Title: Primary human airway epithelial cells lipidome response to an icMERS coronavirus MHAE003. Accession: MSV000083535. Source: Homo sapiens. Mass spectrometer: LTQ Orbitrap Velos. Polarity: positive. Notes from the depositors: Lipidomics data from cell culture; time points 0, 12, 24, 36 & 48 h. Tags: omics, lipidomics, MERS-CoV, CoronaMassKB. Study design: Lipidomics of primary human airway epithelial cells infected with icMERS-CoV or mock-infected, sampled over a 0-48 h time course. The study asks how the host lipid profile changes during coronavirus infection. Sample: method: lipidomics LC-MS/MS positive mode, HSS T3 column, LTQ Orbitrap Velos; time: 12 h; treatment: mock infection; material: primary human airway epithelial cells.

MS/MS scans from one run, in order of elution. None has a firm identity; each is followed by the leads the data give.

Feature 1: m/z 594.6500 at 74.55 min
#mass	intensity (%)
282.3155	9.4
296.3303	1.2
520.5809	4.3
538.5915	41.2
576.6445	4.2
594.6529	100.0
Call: Best ion formula, uncertain: C40H84NO+.
Peak assignments: m/z 282.3155 C19H40N+; m/z 520.5809 C36H74N+ loss of C4H10O; m/z 538.5915 C36H76NO+ loss of C4H8; m/z 576.6445 C40H82N+ loss of H2O; m/z 594.6529 precursor
Chance of each structure for C40H83NO [M+H]+: CCCCCCCCCCCCCCCCCC[N+]([O-])(CCCCCCCCCCCCCCCCCC)C(C)(C)C (in silico), p=0.05; N-butyl-N-octadecyloctadecan-1-amine oxide, CCCCCCCCCCCCCCCCCC[N+]([O-])(CCCC)CCCCCCCCCCCCCCCCCC, p=0.05; other, p=0.90

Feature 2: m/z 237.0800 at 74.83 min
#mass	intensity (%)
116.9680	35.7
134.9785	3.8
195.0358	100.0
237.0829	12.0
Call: Likely calcium adduct ion: CaC8H21O3S+.

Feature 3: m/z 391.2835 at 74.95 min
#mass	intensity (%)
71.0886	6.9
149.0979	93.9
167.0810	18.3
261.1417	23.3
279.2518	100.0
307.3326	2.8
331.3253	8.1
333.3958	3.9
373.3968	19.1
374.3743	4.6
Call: Best ion formula, uncertain: C24H39O4+. This scan alone may not settle the call. Much of the strong signal is not assigned to this ion.

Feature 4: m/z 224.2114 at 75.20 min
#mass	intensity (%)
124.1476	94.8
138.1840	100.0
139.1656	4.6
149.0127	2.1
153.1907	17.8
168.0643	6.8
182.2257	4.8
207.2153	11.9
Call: Ion formula C13H26N3+; adduct and structure open. This scan alone may not settle the call. Much of the strong signal is not assigned to this ion.

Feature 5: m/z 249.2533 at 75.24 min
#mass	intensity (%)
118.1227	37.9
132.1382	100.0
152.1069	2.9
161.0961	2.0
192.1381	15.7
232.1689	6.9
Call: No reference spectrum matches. No formula scored well. Small ions: 132.1382 C7H18NO+, 118.1227 C6H16NO+.

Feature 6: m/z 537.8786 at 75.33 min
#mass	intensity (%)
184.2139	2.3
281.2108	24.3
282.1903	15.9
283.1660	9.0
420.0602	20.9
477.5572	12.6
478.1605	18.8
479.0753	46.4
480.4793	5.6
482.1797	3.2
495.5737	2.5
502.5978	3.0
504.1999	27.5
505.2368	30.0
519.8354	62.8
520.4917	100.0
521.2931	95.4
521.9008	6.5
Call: Likely inorganic or metal-containing ion. This scan alone may not settle the call.

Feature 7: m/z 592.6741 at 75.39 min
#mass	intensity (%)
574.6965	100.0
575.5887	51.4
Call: Best ion formula, uncertain: C41H86N+. This scan alone may not settle the call.

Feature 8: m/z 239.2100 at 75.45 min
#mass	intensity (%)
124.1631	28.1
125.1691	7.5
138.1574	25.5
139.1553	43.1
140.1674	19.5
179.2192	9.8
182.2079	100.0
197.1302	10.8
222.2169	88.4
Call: Ion formula C14H27N2O+; adduct and structure open. This scan alone may not settle the call. Much of the strong signal is not assigned to this ion.

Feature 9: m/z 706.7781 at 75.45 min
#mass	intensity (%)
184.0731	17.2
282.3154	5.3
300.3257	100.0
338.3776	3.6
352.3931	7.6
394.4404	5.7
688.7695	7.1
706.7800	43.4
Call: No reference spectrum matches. Tentative formulas, best first: C48H100NO+ 0.87. Under C48H100NO+: main product ions: 688.7695 C48H98N+, 394.4404 C27H56N+, 352.3931 C24H50N+, 300.3257 C19H42NO+, 282.3154 C19H40N+.

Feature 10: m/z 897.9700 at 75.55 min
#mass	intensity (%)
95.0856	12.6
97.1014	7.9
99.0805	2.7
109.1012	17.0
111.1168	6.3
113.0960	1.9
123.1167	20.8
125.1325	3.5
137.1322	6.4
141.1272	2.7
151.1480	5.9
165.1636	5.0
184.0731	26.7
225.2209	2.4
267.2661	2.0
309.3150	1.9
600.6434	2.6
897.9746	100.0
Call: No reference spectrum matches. No formula scored well. Small ions: 165.1636 C12H21+, 151.1480 C11H19+, 137.1322 C10H17+, 125.1325 C9H17+, 123.1167 C9H15+, 111.1168 C8H15+, 109.1012 C8H13+, 97.1014 C7H13+, 95.0856 C7H11+.

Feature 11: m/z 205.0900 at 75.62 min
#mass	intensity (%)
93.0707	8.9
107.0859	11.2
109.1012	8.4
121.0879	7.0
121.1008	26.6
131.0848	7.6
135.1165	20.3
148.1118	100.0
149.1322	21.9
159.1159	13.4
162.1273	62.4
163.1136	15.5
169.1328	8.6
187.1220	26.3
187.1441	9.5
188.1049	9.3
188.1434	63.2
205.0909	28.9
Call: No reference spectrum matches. No formula scored well. Small ions: 109.1012 C8H13+.

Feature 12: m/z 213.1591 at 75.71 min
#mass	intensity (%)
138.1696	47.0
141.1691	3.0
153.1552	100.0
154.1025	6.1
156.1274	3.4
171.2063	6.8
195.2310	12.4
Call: Ion formula C11H21N2O2+; adduct and structure open. This scan alone may not settle the call. Much of the strong signal is not assigned to this ion.

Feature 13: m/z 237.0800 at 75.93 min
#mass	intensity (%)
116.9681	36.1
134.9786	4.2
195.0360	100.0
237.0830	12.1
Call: Likely calcium adduct ion: CaC8H21O3S+.

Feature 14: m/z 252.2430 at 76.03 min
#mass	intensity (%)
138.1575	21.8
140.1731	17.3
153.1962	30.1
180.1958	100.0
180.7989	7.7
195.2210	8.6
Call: Ion formula C15H30N3+; adduct and structure open. This scan alone may not settle the call. Much of the strong signal is not assigned to this ion.

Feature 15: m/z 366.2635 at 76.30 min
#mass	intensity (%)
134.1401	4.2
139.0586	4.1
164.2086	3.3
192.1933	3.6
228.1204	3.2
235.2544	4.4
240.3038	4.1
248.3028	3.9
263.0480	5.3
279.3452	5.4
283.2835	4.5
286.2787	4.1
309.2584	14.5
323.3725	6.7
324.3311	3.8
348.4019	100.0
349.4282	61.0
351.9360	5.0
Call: Best ion formula, uncertain: C21H36NO4+. This scan alone may not settle the call. Much of the strong signal is not assigned to this ion.

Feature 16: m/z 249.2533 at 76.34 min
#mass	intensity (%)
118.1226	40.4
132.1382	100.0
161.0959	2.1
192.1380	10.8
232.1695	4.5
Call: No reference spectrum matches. No formula scored well. Small ions: 132.1382 C7H18NO+, 118.1226 C6H16NO+.

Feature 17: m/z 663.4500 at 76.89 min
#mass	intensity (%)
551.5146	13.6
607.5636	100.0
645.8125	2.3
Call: Ion formula C42H64O4P+; adduct and structure open. This scan alone may not settle the call. Much of the strong signal is not assigned to this ion.

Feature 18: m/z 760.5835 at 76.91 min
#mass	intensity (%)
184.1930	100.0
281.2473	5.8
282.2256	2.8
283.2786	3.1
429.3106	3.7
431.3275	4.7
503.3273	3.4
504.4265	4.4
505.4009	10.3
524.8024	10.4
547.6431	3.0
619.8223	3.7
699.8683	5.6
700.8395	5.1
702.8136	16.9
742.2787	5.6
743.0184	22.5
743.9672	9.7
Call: Best ion formula, uncertain: C42H83NO8P+. This scan alone may not settle the call. Much of the strong signal is not assigned to this ion.

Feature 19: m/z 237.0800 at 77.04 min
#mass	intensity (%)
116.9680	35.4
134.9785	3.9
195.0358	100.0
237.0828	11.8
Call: Likely calcium adduct ion: CaC8H21O3S+.

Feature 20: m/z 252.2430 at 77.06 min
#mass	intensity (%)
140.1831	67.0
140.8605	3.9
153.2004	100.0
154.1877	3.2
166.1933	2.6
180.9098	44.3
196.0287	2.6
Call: Ion formula C15H30N3+; adduct and structure open. This scan alone may not settle the call. Much of the strong signal is not assigned to this ion.

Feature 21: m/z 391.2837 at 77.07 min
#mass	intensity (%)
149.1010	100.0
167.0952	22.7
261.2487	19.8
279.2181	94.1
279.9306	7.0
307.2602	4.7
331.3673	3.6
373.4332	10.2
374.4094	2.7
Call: Best ion formula, uncertain: C24H39O4+. This scan alone may not settle the call. Much of the strong signal is not assigned to this ion.

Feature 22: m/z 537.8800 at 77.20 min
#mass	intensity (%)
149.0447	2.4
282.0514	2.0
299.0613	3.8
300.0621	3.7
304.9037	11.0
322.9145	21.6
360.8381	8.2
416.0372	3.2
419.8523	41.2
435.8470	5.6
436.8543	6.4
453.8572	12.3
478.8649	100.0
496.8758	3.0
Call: Likely inorganic or metal-containing ion.

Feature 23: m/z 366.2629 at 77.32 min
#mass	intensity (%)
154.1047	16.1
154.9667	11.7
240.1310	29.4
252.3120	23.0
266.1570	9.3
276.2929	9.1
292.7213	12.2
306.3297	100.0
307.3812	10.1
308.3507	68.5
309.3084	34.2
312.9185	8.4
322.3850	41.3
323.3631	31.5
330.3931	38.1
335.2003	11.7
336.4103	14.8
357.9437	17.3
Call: Best ion formula, uncertain: C21H36NO4+. This scan alone may not settle the call. Much of the strong signal is not assigned to this ion.

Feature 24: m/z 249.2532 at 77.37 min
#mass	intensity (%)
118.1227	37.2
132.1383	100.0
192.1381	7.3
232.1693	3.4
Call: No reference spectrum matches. No formula scored well. Small ions: 132.1383 C7H18NO+, 118.1227 C6H16NO+.

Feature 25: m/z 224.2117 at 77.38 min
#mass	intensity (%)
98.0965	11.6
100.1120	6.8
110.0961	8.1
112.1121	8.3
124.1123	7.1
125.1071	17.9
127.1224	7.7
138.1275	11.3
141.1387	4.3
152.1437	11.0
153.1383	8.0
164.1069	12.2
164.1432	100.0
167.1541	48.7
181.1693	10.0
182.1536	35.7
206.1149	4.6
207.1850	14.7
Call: C13H26N3+; most likely C13H25N3 as [M+H]+. No structure assigned.
Peak assignments: m/z 98.0965 C6H12N+; m/z 100.1120 C6H14N+; m/z 110.0961 C7H12N+; m/z 112.1121 C7H14N+; m/z 124.1123 C8H14N+; m/z 125.1071 C7H13N2+ loss of C6H13N; m/z 127.1224 C7H15N2+ loss of C6H11N; m/z 138.1275 C9H16N+ loss of C4H10N2; m/z 141.1387 C8H17N2+ loss of C5H9N; m/z 152.1437 C10H18N+ loss of C3H8N2; m/z 153.1383 C9H17N2+ loss of C4H9N; m/z 164.1432 C11H18N+ loss of C2H8N2; m/z 167.1541 C10H19N2+ loss of C3H7N; m/z 181.1693 C11H21N2+ loss of C2H5N; m/z 207.1850 C13H23N2+ loss of NH3
Chance of each structure for C13H25N3 [M+H]+: CC(C)C1N2CC3(C)CN1CC(C)(C2)C3N, p=0.11; other, p=0.89
